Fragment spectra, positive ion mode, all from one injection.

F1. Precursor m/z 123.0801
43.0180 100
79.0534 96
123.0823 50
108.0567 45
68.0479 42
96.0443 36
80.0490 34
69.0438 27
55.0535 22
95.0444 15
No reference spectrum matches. No formula scored well. Small ions: 80.0490 C5H6N+, 69.0438 C3H5N2+, 55.0535 C4H7+, 43.0180 C2H3O+. Observed at 60.3 min.

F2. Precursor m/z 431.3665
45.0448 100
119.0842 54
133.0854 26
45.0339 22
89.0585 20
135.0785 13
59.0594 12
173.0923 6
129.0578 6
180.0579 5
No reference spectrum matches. No formula scored well. Small ions: 89.0585 C4H9O2+, 59.0594 C2H7N2+, 45.0339 C2H5O+. Often a marker: 89.0585 (polyethylene glycol unit); isomers are possible. Observed at 113.8 min.

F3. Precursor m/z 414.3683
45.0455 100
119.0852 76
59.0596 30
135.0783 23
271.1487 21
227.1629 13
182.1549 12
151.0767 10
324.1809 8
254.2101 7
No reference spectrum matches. Ranked ion formulas (unconfirmed): C23H48N3O3+ (67% of fragment height). The first would be C23H47N3O3 as [M+H]+. Under C23H48N3O3+: peaks explained: 254.2101 C15H28NO2+, 227.1629 C13H23O3+, 182.1549 C11H20NO+, 119.0852 C9H11+, 59.0596 C2H7N2+. Observed at 117.2 min.

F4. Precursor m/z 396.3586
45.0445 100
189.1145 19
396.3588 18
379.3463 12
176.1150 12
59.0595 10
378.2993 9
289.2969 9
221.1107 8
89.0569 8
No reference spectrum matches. Ranked ion formulas (unconfirmed): C23H46N3O2+ (41% of fragment height). Small ions: 59.0595 C2H7N2+. Observed at 109.2 min.

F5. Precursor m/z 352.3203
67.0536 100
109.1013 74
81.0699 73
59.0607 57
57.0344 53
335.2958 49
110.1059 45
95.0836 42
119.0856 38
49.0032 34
Tentative composition C22H42NO2+. Confidence 0.87. Observed at 110.6 min.
Peaks: 335.2958 C22H39O2+ loss of NH3 | 119.0856 C9H11+ | 109.1013 C8H13+ | 81.0699 C6H9+ | 67.0536 C5H7+ | 57.0344 C3H5O+

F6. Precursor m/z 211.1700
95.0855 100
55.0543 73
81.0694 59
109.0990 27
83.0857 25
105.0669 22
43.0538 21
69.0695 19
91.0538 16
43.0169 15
A weak lead: FA 13:1;O, C13H24O3, [M+H-H2O]+. Confidence 0.67. Observed at 106.3 min.
Peaks: 95.0855 C7H11+ | 91.0538 C7H7+ | 83.0857 C6H11+ | 81.0694 C6H9+ | 69.0695 C5H9+ | 55.0543 C4H7+ | 43.0538 C3H7+ | 43.0169 C2H3O+

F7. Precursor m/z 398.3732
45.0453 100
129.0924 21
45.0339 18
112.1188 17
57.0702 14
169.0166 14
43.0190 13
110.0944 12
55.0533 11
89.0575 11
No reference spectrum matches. Ranked ion formulas (unconfirmed): C23H48N3O2+ (65% of fragment height). Small ions: 57.0702 C4H9+, 55.0533 C4H7+, 45.0339 C2H5O+, 43.0190 C2H3O+. Observed at 107.1 min.

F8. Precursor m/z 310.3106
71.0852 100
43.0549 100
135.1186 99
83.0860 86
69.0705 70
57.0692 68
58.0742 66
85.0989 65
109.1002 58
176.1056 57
A weak lead: FA 20:1 amide, C20H39NO, [M+H]+. Confidence 0.58. Observed at 116.0 min.
Peaks: 109.1002 C8H13+ | 83.0860 C6H11+ | 71.0852 C5H11+ | 69.0705 C5H9+ | 57.0692 C4H9+ | 43.0549 C3H7+

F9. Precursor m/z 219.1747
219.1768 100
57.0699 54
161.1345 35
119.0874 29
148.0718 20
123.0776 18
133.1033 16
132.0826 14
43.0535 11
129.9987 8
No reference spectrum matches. No formula scored well. Small ions: 57.0699 C4H9+, 43.0535 C3H7+. Observed at 112.5 min.

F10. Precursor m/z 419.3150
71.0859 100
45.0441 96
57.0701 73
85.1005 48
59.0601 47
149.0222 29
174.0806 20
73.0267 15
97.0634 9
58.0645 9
C26H43O4+; most likely C26H42O4 as [M+H]+. No structure assigned. Class: Benzene and substituted derivatives. A better scan would help confirm this. Confidence 0.81. Observed at 117.8 min.
Peaks: 149.0222 C8H5O3+ | 85.1005 C6H13+ | 71.0859 C5H11+ | 57.0701 C4H9+
Candidates for C26H42O4 [M+H]+, with the chance of each: 0.25 Maxacalcitol, C=C1C(=CC=C2CCCC3(C)C2CCC3C(C)OCCC(C)(C)O)CC(O)CC1O | 0.15 Diisononyl phthalate, CC(C)CCCCCCOC(=O)c1ccccc1C(=O)OCCCCCCC(C)C | 0.06 Bis(3,5,5-trimethylhexyl) phthalate, CC(CCOC(=O)c1ccccc1C(=O)OCCC(C)CC(C)(C)C)CC(C)(C)C | 0.03 Octyl decyl phthalate, CCCCCCCCCCOC(=O)c1ccccc1C(=O)OCCCCCCCC | 0.03 CC(C)CCCCCCCOC(=O)c1ccccc1C(=O)OCCCCCC(C)C | 0.48 other

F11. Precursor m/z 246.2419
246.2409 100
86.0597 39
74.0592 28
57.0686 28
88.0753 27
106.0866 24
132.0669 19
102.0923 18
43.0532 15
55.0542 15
Composition C14H32NO2+; not identified further. Confidence 0.90. Observed at 53.1 min.
Peaks: 246.2409 precursor | 106.0866 C4H12NO2+ | 102.0923 C5H12NO+ | 88.0753 C4H10NO+ | 86.0597 C4H8NO+ | 74.0592 C3H8NO+ | 57.0686 C4H9+ | 55.0542 C4H7+ | 43.0532 C3H7+
Candidates, with the chance of each: 0.30 Myristic acid, CCCCCCCCCCCCCC(=O)O as [M+NH4]+ | 0.09 2-[decyl(2-hydroxyethyl)amino]ethanol, CCCCCCCCCCN(CCO)CCO as [M+H]+ | 0.61 other

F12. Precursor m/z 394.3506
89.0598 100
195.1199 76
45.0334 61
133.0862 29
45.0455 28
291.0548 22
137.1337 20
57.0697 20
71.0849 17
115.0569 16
C21H48NO5+; most likely C21H44O5 as [M+NH4]+. No structure assigned. Class: Organooxygen compounds. A better scan would help confirm this. Confidence 0.89. Observed at 118.0 min.
Peaks: 71.0849 C5H11+ | 57.0697 C4H9+ | 45.0334 C2H5O+
Candidates for C21H44O5 [M+NH4]+, with the chance of each: 0.12 2-[2-[2-(2-tridecoxyethoxy)ethoxy]ethoxy]ethanol, CCCCCCCCCCCCCOCCOCCOCCOCCO | 0.06 2-[2-[2-(2-tridecan-7-yloxyethoxy)ethoxy]ethoxy]ethanol, CCCCCCC(CCCCCC)OCCOCCOCCOCCO | 0.04 CCCCCCCCCCCC(C)OCCOCCOCCOCCO (in silico) | 0.78 other

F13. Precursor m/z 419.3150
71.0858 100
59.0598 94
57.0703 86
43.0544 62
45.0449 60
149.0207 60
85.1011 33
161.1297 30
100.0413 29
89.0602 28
Composition C26H43O4+; not identified further. A better scan would help confirm this. Some main peaks are unassigned, so the spectrum may be mixed. Observed at 119.9 min.

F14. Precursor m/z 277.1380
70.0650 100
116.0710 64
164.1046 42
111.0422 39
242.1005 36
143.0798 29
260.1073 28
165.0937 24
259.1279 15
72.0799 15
Composition C11H21N2O6+; not identified further. Class: Carboxylic acids and derivatives. A better scan would help confirm this. Confidence 0.97. Observed at 57.2 min.
Peaks: 259.1279 C11H19N2O5+ loss of H2O | 242.1005 C11H16NO5+ loss of H2O + NH3 | 116.0710 C5H10NO2+ | 72.0799 C4H10N+ | 70.0650 C4H8N+
Candidates for C11H22N2O7 [M+H-H2O]+, with the chance of each: 0.12 NC(CCCNCC(=O)C(O)C(O)C(O)CO)C(=O)O (in silico) | 0.08 NC(CCCNCC1(O)OCC(O)C(O)C1O)C(=O)O | 0.04 NC(CCCNCC1(O)OC(CO)C(O)C1O)C(=O)O (in silico) | 0.04 NCCCC(NCC(=O)C(O)C(O)C(O)CO)C(=O)O | 0.72 other

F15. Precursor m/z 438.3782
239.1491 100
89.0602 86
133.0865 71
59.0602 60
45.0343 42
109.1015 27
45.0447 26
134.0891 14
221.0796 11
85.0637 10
[M+NH4]+ of C23H48O6; a weak lead is 2-[2-[2-[2-(2-tridecoxyethoxy)ethoxy]ethoxy]ethoxy]ethanol, CCCCCCCCCCCCCOCCOCCOCCOCCOCCO or something close to it. Class: Organooxygen compounds. Confidence 0.51. Observed at 116.6 min.
Peaks: 239.1491 C10H23O6+ | 109.1015 C8H13+ | 85.0637 C5H9O+ | 45.0343 C2H5O+
Candidates for C23H48O6 [M+NH4]+, with the chance of each: 0.18 2-[2-[2-[2-(2-tridecoxyethoxy)ethoxy]ethoxy]ethoxy]ethanol, CCCCCCCCCCCCCOCCOCCOCCOCCOCCO | 0.05 CCCCCCCCCCCC(C)OCCOCCOCCOCCOCCO (in silico) | 0.77 other

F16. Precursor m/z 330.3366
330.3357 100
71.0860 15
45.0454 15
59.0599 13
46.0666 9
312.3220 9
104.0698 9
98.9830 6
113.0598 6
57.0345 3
Composition C20H44NO2+; not identified further. Observed at 120.0 min.

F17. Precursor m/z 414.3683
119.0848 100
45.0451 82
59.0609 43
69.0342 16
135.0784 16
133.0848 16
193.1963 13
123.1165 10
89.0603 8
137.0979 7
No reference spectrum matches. Ranked ion formulas (unconfirmed): C23H48N3O3+ (82% of fragment height). Small ions: 123.1165 C9H15+, 89.0603 C4H9O2+, 69.0342 C4H5O+, 59.0609 C2H7N2+. Observed at 114.5 min.

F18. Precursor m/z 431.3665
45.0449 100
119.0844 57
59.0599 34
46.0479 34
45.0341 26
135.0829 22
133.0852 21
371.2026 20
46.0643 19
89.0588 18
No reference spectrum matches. No formula scored well. Small ions: 89.0588 C4H9O2+, 59.0599 C2H7N2+, 46.0643 C2H8N+, 45.0341 C2H5O+. Often a marker: 89.0588 (polyethylene glycol unit); isomers are possible. Observed at 116.9 min.

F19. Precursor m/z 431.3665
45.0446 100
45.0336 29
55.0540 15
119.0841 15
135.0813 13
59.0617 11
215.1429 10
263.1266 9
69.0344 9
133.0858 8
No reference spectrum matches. Ranked ion formulas (unconfirmed): C27H47N2O2+ (59% of fragment height). Small ions: 135.0813 C9H11O+, 69.0344 C4H5O+, 55.0540 C4H7+, 45.0336 C2H5O+. Observed at 116.2 min.

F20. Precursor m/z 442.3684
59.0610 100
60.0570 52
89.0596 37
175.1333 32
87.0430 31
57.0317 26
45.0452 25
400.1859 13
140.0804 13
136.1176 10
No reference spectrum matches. No formula scored well. Small ions: 89.0596 C4H9O2+, 87.0430 C4H7O2+, 59.0610 C2H7N2+. Often a marker: 89.0596 (polyethylene glycol unit); isomers are possible. Observed at 113.4 min.

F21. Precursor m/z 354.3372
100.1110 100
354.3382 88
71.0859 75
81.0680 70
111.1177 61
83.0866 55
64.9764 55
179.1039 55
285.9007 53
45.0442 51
Tentative composition C22H44NO2+. Confidence 0.84. Observed at 108.2 min.
Peaks: 354.3382 precursor | 111.1177 C8H15+ | 100.1110 C6H14N+ | 83.0866 C6H11+ | 71.0859 C5H11+

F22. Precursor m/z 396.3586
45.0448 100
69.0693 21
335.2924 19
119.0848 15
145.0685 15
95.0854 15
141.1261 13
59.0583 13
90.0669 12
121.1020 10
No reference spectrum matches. Ranked ion formulas (unconfirmed): C23H46N3O2+ (65% of fragment height). Small ions: 121.1020 C9H13+, 119.0848 C9H11+, 95.0854 C7H11+, 69.0693 C5H9+. Observed at 114.7 min.

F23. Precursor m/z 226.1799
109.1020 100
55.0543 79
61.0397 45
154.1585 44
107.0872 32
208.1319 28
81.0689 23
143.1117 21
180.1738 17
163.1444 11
C13H24NO2+; most likely C13H23NO2 as [M+H]+. No structure assigned. Confidence 0.80. Observed at 116.9 min.
Peaks: 180.1738 C12H22N+ loss of CH2O2 | 154.1585 C10H20N+ loss of C3H4O2 | 109.1020 C8H13+ | 81.0689 C6H9+ | 55.0543 C4H7+

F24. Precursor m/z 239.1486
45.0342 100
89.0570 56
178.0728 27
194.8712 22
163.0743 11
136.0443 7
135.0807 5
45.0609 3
Tentative composition C10H23O6+. The call may need more than this one scan. Some main peaks are unassigned, so the spectrum may be mixed. Observed at 93.5 min.

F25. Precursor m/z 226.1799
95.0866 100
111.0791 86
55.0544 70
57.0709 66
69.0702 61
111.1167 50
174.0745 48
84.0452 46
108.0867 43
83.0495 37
C13H24NO2+; most likely C13H23NO2 as [M+H]+. No structure assigned. Confidence 0.84. Observed at 115.6 min.
Peaks: 111.1167 C8H15+ | 95.0866 C7H11+ | 84.0452 C4H6NO+ | 83.0495 C5H7O+ | 69.0702 C5H9+ | 57.0709 C4H9+ | 55.0544 C4H7+

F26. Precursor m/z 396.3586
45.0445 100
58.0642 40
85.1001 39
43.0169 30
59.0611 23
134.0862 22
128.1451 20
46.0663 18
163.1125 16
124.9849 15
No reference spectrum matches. Ranked ion formulas (unconfirmed): C23H46N3O2+ (68% of fragment height). Small ions: 163.1125 C11H15O+, 85.1001 C6H13+, 59.0611 C2H7N2+, 58.0642 C3H8N+, 43.0169 C2H3O+. Observed at 118.8 min.

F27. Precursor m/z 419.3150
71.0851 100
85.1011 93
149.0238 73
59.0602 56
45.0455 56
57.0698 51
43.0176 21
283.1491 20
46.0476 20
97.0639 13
[M+H]+ of C26H42O4; a weak lead is Diisononyl phthalate, CC(C)CCCCCCOC(=O)c1ccccc1C(=O)OCCCCCCC(C)C or something close to it. A better scan would help confirm this. Confidence 0.53. Observed at 115.8 min.
Peaks: 149.0238 C8H5O3+ | 97.0639 C6H9O+ | 85.1011 C6H13+ | 71.0851 C5H11+ | 57.0698 C4H9+ | 43.0176 C2H3O+
Candidates for C26H42O4 [M+H]+, with the chance of each: 0.53 Diisononyl phthalate, CC(C)CCCCCCOC(=O)c1ccccc1C(=O)OCCCCCCC(C)C | 0.06 Bis(3,5,5-trimethylhexyl) phthalate, CC(CCOC(=O)c1ccccc1C(=O)OCCC(C)CC(C)(C)C)CC(C)(C)C | 0.41 other

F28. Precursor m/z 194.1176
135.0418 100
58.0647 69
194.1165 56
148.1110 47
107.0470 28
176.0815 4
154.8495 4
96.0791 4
Tentative composition C11H16NO2+. The call may need more than this one scan. Observed at 54.6 min.

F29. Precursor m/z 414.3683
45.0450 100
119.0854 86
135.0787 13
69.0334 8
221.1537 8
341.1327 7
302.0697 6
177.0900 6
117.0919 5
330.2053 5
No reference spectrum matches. Ranked ion formulas (unconfirmed): C23H48N3O3+ (67% of fragment height). Small ions: 119.0854 C9H11+. Observed at 116.2 min.

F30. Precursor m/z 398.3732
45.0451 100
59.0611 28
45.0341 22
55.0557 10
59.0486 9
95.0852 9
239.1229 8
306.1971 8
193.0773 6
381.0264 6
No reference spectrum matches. Ranked ion formulas (unconfirmed): C23H48N3O2+ (53% of fragment height). Small ions: 95.0852 C7H11+, 59.0611 C2H7N2+, 59.0486 C3H7O+, 45.0341 C2H5O+. Observed at 105.5 min.

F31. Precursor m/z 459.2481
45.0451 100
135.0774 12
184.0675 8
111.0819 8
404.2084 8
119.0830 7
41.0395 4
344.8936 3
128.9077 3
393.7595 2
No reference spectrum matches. Ranked ion formulas (unconfirmed): C25H35N2O6+ (64% of fragment height). Observed at 102.0 min.

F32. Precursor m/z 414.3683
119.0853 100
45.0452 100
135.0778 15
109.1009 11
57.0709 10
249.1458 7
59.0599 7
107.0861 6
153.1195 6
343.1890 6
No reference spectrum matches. Ranked ion formulas (unconfirmed): C23H48N3O3+ (71% of fragment height). Small ions: 119.0853 C9H11+, 109.1009 C8H13+, 107.0861 C8H11+, 59.0599 C2H7N2+, 57.0709 C4H9+. Observed at 119.6 min.

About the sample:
Source: Homo sapiens
Instrument: 6545 Q-TOF LC/MS
Sample metadata: dose: 10 uL injection
Data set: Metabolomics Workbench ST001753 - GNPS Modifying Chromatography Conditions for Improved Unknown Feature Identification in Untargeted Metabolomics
Tags: GNPS
